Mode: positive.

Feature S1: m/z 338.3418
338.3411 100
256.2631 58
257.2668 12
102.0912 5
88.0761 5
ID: [M+H]+ of C22H43NO; probably N-cyclohexylhexadecanamide, CCCCCCCCCCCCCCCC(=O)NC1CCCCC1 or a near isomer. Likely class: Fatty Acyls. Confidence 0.75. tR 990 s.
Peak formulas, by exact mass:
88.0761: C4H10NO+
102.0912: C5H12NO+
256.2631: C16H34NO+
338.3411: C22H44NO+ precursor
Chance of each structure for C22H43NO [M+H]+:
N-cyclohexylhexadecanamide, CCCCCCCCCCCCCCCC(=O)NC1CCCCC1, p=75%
something else, p=25%

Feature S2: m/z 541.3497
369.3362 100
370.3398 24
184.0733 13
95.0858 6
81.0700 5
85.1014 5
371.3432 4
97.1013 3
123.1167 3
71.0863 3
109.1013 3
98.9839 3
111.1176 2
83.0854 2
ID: Likely the lipid LPG 20:0 (C26H53O9P, [M+H]+). Confidence 0.79. tR 732 s.
Peak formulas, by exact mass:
81.0700: C6H9+
85.1014: C6H13+
95.0858: C7H11+
184.0733: C9H12O4+•
369.3362: C23H45O3+

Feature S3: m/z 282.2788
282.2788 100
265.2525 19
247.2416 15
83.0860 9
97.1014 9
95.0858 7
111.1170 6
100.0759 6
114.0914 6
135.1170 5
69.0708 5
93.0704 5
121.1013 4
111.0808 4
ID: A weak lead: FA 18:1 amide, C18H35NO, [M+H]+. Confidence 0.51. tR 843 s.
Peak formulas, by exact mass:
69.0708: C5H9+
83.0860: C6H11+
93.0704: C7H9+
95.0858: C7H11+
97.1014: C7H13+
100.0759: C5H10NO+
111.0808: C7H11O+
111.1170: C8H15+
114.0914: C6H12NO+
121.1013: C9H13+
135.1170: C10H15+
247.2416: C18H31+
265.2525: C18H33O+
282.2788: C18H36NO+ precursor

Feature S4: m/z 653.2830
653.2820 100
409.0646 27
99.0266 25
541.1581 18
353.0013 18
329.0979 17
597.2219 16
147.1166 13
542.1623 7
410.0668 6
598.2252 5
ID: Mass differences fit C4H8 to 597.2219. Fragments with one fitting formula: 147.1166 C11H15+. tR 975 s.

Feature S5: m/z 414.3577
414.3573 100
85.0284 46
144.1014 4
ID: Ion formula C24H48NO4+; adduct and structure open. Likely class: Fatty Acyls. Confidence 1.00. tR 743 s.
Peak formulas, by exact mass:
85.0284: C4H5O2+
144.1014: C7H14NO2+
414.3573: C24H48NO4+ precursor

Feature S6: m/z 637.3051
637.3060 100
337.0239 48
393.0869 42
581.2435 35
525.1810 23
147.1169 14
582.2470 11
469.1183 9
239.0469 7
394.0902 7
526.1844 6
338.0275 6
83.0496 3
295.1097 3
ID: Tentative composition C33H51O8P2+. Confidence 0.58. tR 900 s.
Peak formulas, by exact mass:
83.0496: C5H7O+
147.1169: C11H15+
239.0469: C11H12O4P+
295.1097: C15H20O4P+
337.0239: C11H15O8P2+
393.0869: C15H23O8P2+
469.1183: C21H27O8P2+
525.1810: C25H35O8P2+
581.2435: C29H43O8P2+
637.3060: C33H51O8P2+ precursor
Chance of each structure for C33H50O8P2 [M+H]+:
CC(C)(C)c1ccc(OP2(=O)OCC3(CO2)COP(=O)(Oc2ccc(C(C)(C)C)cc2C(C)(C)C)OC3)c(C(C)(C)C)c1, p=47%
something else, p=53%

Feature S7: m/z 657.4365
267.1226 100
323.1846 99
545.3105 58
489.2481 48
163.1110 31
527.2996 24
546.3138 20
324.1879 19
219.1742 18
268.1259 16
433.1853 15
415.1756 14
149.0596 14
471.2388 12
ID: Tentatively CC(C)(C)c1cc(CCC(=O)OCC(CO)(CO)COC(=O)CCc2cc(C(C)(C)C)c(O)c(C(C)(C)C)c2)cc(C(C)(C)C)c1O (C39H60O8, [M+H]+). Likely class: Benzene and substituted derivatives. Confidence 0.59. tR 880 s.
Peak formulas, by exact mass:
149.0596: C9H9O2+
163.1110: C11H15O+
219.1742: C15H23O+
267.1226: C14H19O5+
323.1846: C18H27O5+
415.1756: C23H27O7+
433.1853: C23H29O8+
471.2388: C27H35O7+
489.2481: C27H37O8+
527.2996: C31H43O7+
545.3105: C31H45O8+
Chance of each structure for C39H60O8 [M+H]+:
CC(C)(C)c1cc(CCC(=O)OCC(CO)(CO)COC(=O)CCc2cc(C(C)(C)C)c(O)c(C(C)(C)C)c2)cc(C(C)(C)C)c1O, p=59%
CC(C)(C)c1cc(CCC(=O)OCC(C)(COC(=O)CCc2cc(C(C)(C)C)c(O)c(C(C)(C)C)c2)C(O)O)cc(C(C)(C)C)c1O, p=4%
something else, p=37%

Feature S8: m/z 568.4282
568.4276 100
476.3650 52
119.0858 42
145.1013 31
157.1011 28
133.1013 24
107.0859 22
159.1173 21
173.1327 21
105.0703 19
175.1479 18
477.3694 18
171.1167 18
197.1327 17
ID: Formula candidates: C36H59NO2P+ 0.10. Fragments with one fitting formula: 173.1327 C13H17+, 171.1167 C13H15+, 159.1173 C12H15+, 157.1011 C12H13+, 145.1013 C11H13+, 133.1013 C10H13+, 119.0858 C9H11+, 107.0859 C8H11+, 105.0703 C8H9+. tR 1046 s.

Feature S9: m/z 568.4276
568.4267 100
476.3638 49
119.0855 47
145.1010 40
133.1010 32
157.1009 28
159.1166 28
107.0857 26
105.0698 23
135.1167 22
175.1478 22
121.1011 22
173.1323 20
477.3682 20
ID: Formula candidates: C36H59NO2P+ 0.11. Fragments with one fitting formula: 173.1323 C13H17+, 159.1166 C12H15+, 157.1009 C12H13+, 145.1010 C11H13+, 135.1167 C10H15+, 133.1010 C10H13+, 121.1011 C9H13+, 119.0855 C9H11+, 107.0857 C8H11+, 105.0698 C8H9+. tR 1004 s.

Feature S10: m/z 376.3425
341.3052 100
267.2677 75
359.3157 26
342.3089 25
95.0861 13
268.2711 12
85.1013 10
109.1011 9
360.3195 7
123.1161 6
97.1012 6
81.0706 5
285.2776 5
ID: A weak lead: MG 18:0, C21H42O4, [M+NH4]+. Confidence 0.61. tR 936 s.
Peak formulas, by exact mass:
81.0706: C6H9+
85.1013: C6H13+
95.0861: C7H11+
97.1012: C7H13+
109.1011: C8H13+
123.1161: C9H15+
267.2677: C18H35O+
285.2776: C18H37O2+
341.3052: C21H41O3+
359.3157: C21H43O4+

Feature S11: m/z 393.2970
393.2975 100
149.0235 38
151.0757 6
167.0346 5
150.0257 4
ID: Ion C22H42NaO4+, likely [M+Na]+ of C22H42O4; structure open. tR 1017 s.

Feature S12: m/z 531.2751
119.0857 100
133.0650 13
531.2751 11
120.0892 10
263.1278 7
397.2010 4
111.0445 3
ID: Tentative composition C33H39O6+. Another ion of the same compound would help confirm this. Confidence 0.84. tR 883 s.
Peak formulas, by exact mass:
119.0857: C9H11+
133.0650: C9H9O+
263.1278: C15H19O4+
531.2751: C33H39O6+ precursor

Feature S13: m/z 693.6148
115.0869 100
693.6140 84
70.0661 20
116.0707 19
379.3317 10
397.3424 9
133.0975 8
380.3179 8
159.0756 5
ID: Ion C42H81N2O5+, likely [M+H]+ of C42H80N2O5; structure open. Likely class: Carboxylic acids and derivatives. Confidence 0.97. tR 1038 s.
Peak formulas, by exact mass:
70.0661: C4H8N+
115.0869: C5H11N2O+
116.0707: C5H10NO2+
133.0975: C5H13N2O2+
159.0756: C6H11N2O3+
379.3317: C23H43N2O2+
397.3424: C23H45N2O3+
693.6140: C42H81N2O5+ precursor
Chance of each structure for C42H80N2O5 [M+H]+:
CCCCCCCCCCCCCCCC(CC(=O)NC(CCCN)C(=O)O)OC(=O)CCCCCCCCCC1CC1CCCCCC, p=24%
CCCCCCCCCC=CCCCCCCCC(=O)OC(CCCCCCCCC)CCCCCCCC(=O)NC(CCCN)C(=O)O, p=3%
CCCCCCCCC=CCCCCCCCCC(=O)OC(CCCCCCCCCCCCCCC)CC(=O)NC(CCCN)C(=O)O (in silico), p=3%
something else, p=70%

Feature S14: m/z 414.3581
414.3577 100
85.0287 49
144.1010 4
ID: Ion formula C24H48NO4+; adduct and structure open. Likely class: Fatty Acyls. Confidence 1.00. tR 744 s.
Peak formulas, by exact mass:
85.0287: C4H5O2+
144.1010: C7H14NO2+
414.3577: C24H48NO4+ precursor

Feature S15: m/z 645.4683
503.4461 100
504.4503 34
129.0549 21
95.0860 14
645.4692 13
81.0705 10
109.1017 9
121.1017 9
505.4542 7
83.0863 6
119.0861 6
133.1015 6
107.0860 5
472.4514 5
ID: Tentative composition C37H66NaO7+. Confidence 0.52. tR 1050 s.
Peak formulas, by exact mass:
81.0705: C6H9+
83.0863: C6H11+
95.0860: C7H11+
107.0860: C8H11+
109.1017: C8H13+
119.0861: C9H11+
121.1017: C9H13+
129.0549: C6H9O3+
133.1015: C10H13+
645.4692: C37H66NaO7+ precursor

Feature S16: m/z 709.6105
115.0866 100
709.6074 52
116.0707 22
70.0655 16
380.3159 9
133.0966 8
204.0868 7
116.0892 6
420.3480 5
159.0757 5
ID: Tentative composition C42H81N2O6+. Confidence 0.65. tR 961 s.
Peak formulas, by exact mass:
70.0655: C4H8N+
115.0866: C5H11N2O+
116.0707: C5H10NO2+
133.0966: C5H13N2O2+
159.0757: C6H11N2O3+
204.0868: C8H14NO5+
380.3159: C23H42NO3+
420.3480: C26H46NO3+
709.6074: C42H81N2O6+ precursor
Chance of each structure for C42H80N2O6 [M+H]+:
CCCCCCCCCCCCCCCC(CC(=O)NC(CCCN)C(=O)O)OC(=O)CC(O)CCCCCCCC1CC1CCCCCC, p=44%
something else, p=56%

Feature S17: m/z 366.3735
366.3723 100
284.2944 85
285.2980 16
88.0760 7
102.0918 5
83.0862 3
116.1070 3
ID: [M+H]+ of C24H47NO; probably N-cyclohexyloctadecanamide, CCCCCCCCCCCCCCCCCC(=O)NC1CCCCC1 or a near isomer. Likely class: Fatty Acyls. Confidence 0.78. tR 1060 s.
Peak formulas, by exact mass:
88.0760: C4H10NO+
102.0918: C5H12NO+
284.2944: C18H38NO+
366.3723: C24H48NO+ precursor
Chance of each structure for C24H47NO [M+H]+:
N-cyclohexyloctadecanamide, CCCCCCCCCCCCCCCCCC(=O)NC1CCCCC1, p=78%
something else, p=22%

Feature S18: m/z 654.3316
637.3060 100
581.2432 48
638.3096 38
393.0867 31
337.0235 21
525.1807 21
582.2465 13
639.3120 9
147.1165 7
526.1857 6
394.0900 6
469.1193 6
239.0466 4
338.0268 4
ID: Tentative composition C33H54NO8P2+. The call may need more than this one scan. Confidence 0.68. tR 898 s.
Peak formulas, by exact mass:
147.1165: C11H15+
239.0466: C11H12O4P+
337.0235: C11H15O8P2+
393.0867: C15H23O8P2+
469.1193: C21H27O8P2+
525.1807: C25H35O8P2+
581.2432: C29H43O8P2+
637.3060: C33H51O8P2+
Chance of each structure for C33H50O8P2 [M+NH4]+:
CC(C)(C)c1ccc(OP2(=O)OCC3(CO2)COP(=O)(Oc2ccc(C(C)(C)C)cc2C(C)(C)C)OC3)c(C(C)(C)C)c1, p=34%
something else, p=66%

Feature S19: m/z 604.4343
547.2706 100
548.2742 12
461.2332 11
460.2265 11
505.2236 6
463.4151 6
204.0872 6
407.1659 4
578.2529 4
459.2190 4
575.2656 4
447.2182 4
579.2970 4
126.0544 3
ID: Tentative composition C32H63NO7P+. This scan alone may not settle the call. Much of the strong signal is not assigned to this ion. tR 989 s.

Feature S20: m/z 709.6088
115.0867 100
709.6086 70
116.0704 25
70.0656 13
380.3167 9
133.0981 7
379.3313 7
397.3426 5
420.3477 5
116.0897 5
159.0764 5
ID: Tentative composition C42H81N2O6+. Confidence 0.65. tR 994 s.
Peak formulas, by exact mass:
70.0656: C4H8N+
115.0867: C5H11N2O+
116.0704: C5H10NO2+
133.0981: C5H13N2O2+
159.0764: C6H11N2O3+
379.3313: C23H43N2O2+
380.3167: C23H42NO3+
397.3426: C23H45N2O3+
420.3477: C26H46NO3+
709.6086: C42H81N2O6+ precursor
Chance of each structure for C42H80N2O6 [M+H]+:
CCCCCCCCCCCCCCCC(CC(=O)NC(CCCN)C(=O)O)OC(=O)CC(O)CCCCCCCC1CC1CCCCCC, p=44%
something else, p=56%

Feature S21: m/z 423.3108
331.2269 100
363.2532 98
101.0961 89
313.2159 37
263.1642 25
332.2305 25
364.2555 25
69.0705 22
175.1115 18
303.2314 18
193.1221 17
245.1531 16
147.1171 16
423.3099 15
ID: Formula candidates: C25H43O5+ 0.23. Fragments with one fitting formula: 147.1171 C11H15+, 101.0961 C6H13O+, 69.0705 C5H9+. tR 861 s.

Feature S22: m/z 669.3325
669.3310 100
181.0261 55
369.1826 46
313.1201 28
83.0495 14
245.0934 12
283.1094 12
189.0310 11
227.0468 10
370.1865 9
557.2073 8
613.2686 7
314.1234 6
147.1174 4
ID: Tentative composition C34H55O9P2+. Confidence 0.57. tR 889 s.
Peak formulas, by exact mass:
83.0495: C5H7O+
147.1174: C11H15+
181.0261: C5H10O5P+
189.0310: C7H10O4P+
227.0468: C10H12O4P+
245.0934: C11H18O4P+
283.1094: C14H20O4P+
313.1201: C15H22O5P+
369.1826: C19H30O5P+
557.2073: C26H39O9P2+
613.2686: C30H47O9P2+
669.3310: C34H55O9P2+ precursor

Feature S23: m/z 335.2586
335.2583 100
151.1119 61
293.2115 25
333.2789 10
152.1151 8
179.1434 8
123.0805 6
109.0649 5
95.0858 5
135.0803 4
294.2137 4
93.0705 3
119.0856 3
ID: Tentative composition C21H35O3+. Confidence 0.62. tR 925 s.
Peak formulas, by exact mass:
93.0705: C7H9+
95.0858: C7H11+
109.0649: C7H9O+
119.0856: C9H11+
123.0805: C8H11O+
135.0803: C9H11O+
151.1119: C10H15O+
179.1434: C12H19O+
293.2115: C18H29O3+
335.2583: C21H35O3+ precursor

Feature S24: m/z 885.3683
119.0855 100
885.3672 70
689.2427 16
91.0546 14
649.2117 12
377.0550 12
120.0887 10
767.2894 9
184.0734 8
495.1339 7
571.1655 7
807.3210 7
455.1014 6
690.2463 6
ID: Tentatively CC(C)(c1ccccc1)c1ccc(OP2(=O)OCC3(CO2)COP(=O)(Oc2ccc(C(C)(C)c4ccccc4)cc2C(C)(C)c2ccccc2)OC3)c(C(C)(C)c2ccccc2)c1 (C53H58O8P2, [M+H]+). This scan alone may not settle the call. Confidence 0.52. tR 1014 s.
Peak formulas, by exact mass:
91.0546: C7H7+
119.0855: C9H11+
377.0550: C14H19O8P2+
455.1014: C20H25O8P2+
807.3210: C47H53O8P2+
885.3672: C53H59O8P2+ precursor
Chance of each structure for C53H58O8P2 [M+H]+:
CC(C)(c1ccccc1)c1ccc(OP2(=O)OCC3(CO2)COP(=O)(Oc2ccc(C(C)(C)c4ccccc4)cc2C(C)(C)c2ccccc2)OC3)c(C(C)(C)c2ccccc2)c1, p=52%
something else, p=48%

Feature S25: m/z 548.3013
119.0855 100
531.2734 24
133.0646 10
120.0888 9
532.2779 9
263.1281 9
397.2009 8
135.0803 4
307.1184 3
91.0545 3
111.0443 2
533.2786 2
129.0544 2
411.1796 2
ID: Ion C33H42NO6+, likely [M+NH4]+ of C33H38O6; structure open. This scan alone may not settle the call. Confidence 0.84. tR 886 s.
Peak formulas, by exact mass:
119.0855: C9H11+
133.0646: C9H9O+
135.0803: C9H11O+
263.1281: C15H19O4+
397.2009: C24H29O5+
531.2734: C33H39O6+

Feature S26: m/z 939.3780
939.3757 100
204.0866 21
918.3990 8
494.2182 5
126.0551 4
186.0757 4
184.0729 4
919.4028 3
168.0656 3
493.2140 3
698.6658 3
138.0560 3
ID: Fragments with one fitting formula: 168.0656 C8H10NO3+, 126.0551 C6H8NO2+. tR 989 s.

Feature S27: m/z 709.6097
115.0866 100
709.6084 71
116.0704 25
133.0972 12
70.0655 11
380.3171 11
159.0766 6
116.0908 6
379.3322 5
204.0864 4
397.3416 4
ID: Tentative composition C42H81N2O6+. Confidence 0.65. tR 1030 s.
Peak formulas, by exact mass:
70.0655: C4H8N+
115.0866: C5H11N2O+
116.0704: C5H10NO2+
133.0972: C5H13N2O2+
159.0766: C6H11N2O3+
204.0864: C8H14NO5+
379.3322: C23H43N2O2+
380.3171: C23H42NO3+
397.3416: C23H45N2O3+
709.6084: C42H81N2O6+ precursor
Chance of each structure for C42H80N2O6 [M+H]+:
CCCCCCCCCCCCCCCC(CC(=O)NC(CCCN)C(=O)O)OC(=O)CC(O)CCCCCCCC1CC1CCCCCC, p=44%
something else, p=56%

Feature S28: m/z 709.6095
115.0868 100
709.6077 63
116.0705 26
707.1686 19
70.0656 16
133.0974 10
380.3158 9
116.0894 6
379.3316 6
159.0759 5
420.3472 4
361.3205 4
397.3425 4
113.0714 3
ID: Tentative composition C42H81N2O6+. Confidence 0.65. tR 1055 s.
Peak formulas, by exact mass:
70.0656: C4H8N+
115.0868: C5H11N2O+
116.0705: C5H10NO2+
133.0974: C5H13N2O2+
159.0759: C6H11N2O3+
361.3205: C23H41N2O+
379.3316: C23H43N2O2+
380.3158: C23H42NO3+
420.3472: C26H46NO3+
709.6077: C42H81N2O6+ precursor
Chance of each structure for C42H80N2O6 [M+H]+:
CCCCCCCCCCCCCCCC(CC(=O)NC(CCCN)C(=O)O)OC(=O)CC(O)CCCCCCCC1CC1CCCCCC, p=44%
something else, p=56%

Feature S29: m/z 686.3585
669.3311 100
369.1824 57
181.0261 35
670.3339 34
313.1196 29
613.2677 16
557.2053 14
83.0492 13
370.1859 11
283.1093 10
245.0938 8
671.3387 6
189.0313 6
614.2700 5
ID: Ion C34H58NO9P2+, likely [M+NH4]+ of C34H54O9P2; structure open. Confidence 0.80. tR 890 s.
Peak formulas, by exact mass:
83.0492: C5H7O+
181.0261: C5H10O5P+
189.0313: C7H10O4P+
245.0938: C11H18O4P+
283.1093: C14H20O4P+
313.1196: C15H22O5P+
369.1824: C19H30O5P+
557.2053: C26H39O9P2+
613.2677: C30H47O9P2+
669.3311: C34H55O9P2+

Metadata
Species: Pseudoceratina (sponge)
Study design: Marine sponges of many genera from several tropical locations were profiled by LC-MS/MS to study bromotyrosine alkaloids and their link to the microbiome. The design is observational, comparing sponge genera, with technical replicate injections per specimen.
Material: frozen sponge tissue
Method: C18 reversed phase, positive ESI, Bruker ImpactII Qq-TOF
Extract: dichloromethane-methanol (1:1)
Project: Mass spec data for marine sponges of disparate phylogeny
